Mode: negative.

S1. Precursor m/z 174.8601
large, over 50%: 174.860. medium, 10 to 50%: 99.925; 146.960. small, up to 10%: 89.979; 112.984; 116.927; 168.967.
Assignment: Likely inorganic or metal-containing ion. Retention 1947 s. Energy setting: 21.5.

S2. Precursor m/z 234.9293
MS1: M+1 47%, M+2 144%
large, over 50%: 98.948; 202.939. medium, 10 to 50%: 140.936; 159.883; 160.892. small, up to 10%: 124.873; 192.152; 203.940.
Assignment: Likely inorganic or metal-containing ion. Retention 1948 s. Energy setting: 21.5.

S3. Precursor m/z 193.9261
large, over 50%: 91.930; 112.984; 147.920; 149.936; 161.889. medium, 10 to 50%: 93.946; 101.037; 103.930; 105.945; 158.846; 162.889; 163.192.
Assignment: Likely inorganic or metal-containing ion. The spectrum may be mixed. Retention 1948 s. Energy setting: 21.5.

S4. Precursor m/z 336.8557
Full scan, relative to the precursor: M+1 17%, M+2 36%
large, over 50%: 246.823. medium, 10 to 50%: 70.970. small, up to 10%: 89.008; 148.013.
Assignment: Likely inorganic or metal-containing ion. Retention 1948 s. Energy setting: 21.5.

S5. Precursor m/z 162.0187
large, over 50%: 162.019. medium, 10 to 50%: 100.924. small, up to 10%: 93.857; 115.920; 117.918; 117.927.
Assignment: Likely inorganic or metal-containing ion. Retention 1948 s. Energy setting: 21.5.

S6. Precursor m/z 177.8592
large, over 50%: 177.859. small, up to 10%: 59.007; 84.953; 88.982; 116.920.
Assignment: Likely inorganic or metal-containing ion. Retention 1948 s. Energy setting: 21.5.

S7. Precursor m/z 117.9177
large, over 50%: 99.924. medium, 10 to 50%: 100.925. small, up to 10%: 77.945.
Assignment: Likely inorganic or metal-containing ion. This scan alone may not settle the call. The spectrum may be mixed. Retention 1948 s. Energy setting: 21.5.

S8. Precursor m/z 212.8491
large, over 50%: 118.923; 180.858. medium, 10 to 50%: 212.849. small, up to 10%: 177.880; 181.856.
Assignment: Likely inorganic or metal-containing ion. The spectrum may be mixed. Retention 1949 s. Energy setting: 21.5.

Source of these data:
Organism: Solanum lycopersicum
Acquired on: Thermo Q Exactive Plus Orbitrap
Material: roots
Strain: Moneymaker
Method: C30 reversed phase, negative mode
Treatment: hypoxia (48 h waterlogging)
Extract: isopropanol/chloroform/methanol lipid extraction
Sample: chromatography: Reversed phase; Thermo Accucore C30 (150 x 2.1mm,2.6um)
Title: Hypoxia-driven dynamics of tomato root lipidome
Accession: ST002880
